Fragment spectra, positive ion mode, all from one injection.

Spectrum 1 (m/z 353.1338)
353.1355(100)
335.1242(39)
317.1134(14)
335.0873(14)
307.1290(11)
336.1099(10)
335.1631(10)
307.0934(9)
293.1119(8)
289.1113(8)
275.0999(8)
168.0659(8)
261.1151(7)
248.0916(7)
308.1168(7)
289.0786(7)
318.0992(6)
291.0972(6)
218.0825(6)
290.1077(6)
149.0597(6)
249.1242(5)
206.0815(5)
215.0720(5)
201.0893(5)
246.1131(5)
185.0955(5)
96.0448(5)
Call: Precursor loses H2O to 335.1242, 2 H2O to 317.1134, CH2O2 to 307.1290, C2H4O2 to 293.1119. Peaks explained: 335.1242 C16H19N2O6+, 317.1134 C16H17N2O5+, 307.1290 C15H19N2O5+, 307.0934 C14H15N2O6+, 248.0916 C13H14NO4+, 168.0659 C8H10NO3+. Tentative composition C16H21N2O7+. Retention time: 1.5 min.

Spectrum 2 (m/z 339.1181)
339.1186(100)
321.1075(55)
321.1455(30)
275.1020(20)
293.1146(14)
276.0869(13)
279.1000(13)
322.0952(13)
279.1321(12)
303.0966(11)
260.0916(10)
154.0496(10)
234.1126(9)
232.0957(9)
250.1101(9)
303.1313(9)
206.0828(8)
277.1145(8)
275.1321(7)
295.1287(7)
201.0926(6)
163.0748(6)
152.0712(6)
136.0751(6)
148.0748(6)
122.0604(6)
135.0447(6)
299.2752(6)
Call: Precursor loses H2O to 321.1075, 2 H2O to 303.0966, CO2 to 295.1287, CH2O2 + H2O to 275.1020. Fragments: 321.1075 C15H17N2O6+, 303.0966 C15H15N2O5+, 276.0869 C14H14NO5+, 275.1020 C14H15N2O4+. Ion C15H19N2O7+, likely [M+H]+ of C15H18N2O7; structure open. Retention time: 1.5 min.

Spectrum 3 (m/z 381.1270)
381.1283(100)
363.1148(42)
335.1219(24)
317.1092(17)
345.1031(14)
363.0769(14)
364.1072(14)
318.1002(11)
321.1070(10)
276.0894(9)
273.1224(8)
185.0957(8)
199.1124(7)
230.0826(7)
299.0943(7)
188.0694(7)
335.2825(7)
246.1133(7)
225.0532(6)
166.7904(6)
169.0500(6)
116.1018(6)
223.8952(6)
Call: Precursor loses CH2O2 to 335.1219, C2H4O2 to 321.1070. Candidate ion formulas, none certain: C21H21N2O3S+, score 0.58. The first would be C21H20N2O3S as [M+H]+. Assuming C21H21N2O3S+: assigned ions: 363.1148 C21H19N2O2S+, 335.1219 C20H19N2OS+, 273.1224 C15H17N2O3+. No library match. Retention time: 1.5 min.

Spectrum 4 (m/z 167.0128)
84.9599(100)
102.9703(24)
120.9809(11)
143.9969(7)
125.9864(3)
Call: Likely inorganic or metal-containing ion. Retention time: 1.5 min.

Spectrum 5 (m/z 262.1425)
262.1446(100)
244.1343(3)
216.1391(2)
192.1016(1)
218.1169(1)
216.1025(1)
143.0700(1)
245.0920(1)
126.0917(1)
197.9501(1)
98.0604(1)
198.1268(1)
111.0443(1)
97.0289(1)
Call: Precursor loses CH2O2 + H2O to 198.1268. Ion formula C15H20NO3+; adduct and structure open. A better scan would help confirm this. Retention time: 1.6 min.

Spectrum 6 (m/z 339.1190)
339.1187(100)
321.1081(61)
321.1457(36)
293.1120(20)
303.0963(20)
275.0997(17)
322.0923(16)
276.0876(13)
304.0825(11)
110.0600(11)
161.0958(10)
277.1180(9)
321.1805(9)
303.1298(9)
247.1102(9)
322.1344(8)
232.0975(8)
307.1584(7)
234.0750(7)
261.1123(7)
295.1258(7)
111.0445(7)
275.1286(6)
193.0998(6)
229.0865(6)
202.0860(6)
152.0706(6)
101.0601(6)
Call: Precursor loses NH3 to 322.0923, H2O to 321.1081, H2O + NH3 to 304.0825. Peaks explained: 322.0923 C15H16NO7+, 321.1081 C15H17N2O6+, 276.0876 C14H14NO5+. Ion C15H19N2O7+, likely [M+H]+ of C15H18N2O7; structure open. Retention time: 1.6 min.

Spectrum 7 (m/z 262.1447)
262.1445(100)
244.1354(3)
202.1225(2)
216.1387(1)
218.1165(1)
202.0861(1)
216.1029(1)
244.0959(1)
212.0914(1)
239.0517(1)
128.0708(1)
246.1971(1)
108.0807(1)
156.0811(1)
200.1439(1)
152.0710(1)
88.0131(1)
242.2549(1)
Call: Precursor loses H2O to 244.1354, CH2O2 to 216.1387, C2H6O to 216.1029, C2H4O2 to 202.1225. Assigned ions: 216.1387 C14H18NO+, 202.1225 C13H16NO+. Ion formula C15H20NO3+; adduct and structure open. Retention time: 1.6 min.

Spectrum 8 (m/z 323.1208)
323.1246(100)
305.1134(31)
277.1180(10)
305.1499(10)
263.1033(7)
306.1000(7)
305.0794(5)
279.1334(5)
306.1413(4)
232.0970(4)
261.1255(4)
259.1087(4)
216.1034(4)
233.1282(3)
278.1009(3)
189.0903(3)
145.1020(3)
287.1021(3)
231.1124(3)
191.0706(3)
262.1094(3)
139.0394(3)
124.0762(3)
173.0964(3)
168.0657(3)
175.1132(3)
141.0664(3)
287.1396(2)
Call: Tentative composition C15H19N2O6+. Retention time: 1.6 min.

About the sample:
Source given for the study: environmental samples
Mass spectrometer: Q Exactive
Setting: Station M
Extract: solid phase extraction (PPL), methanol
Material: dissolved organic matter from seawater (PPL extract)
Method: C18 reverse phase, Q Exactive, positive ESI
Study: Lab ETNP 2017 and 2018
Accession: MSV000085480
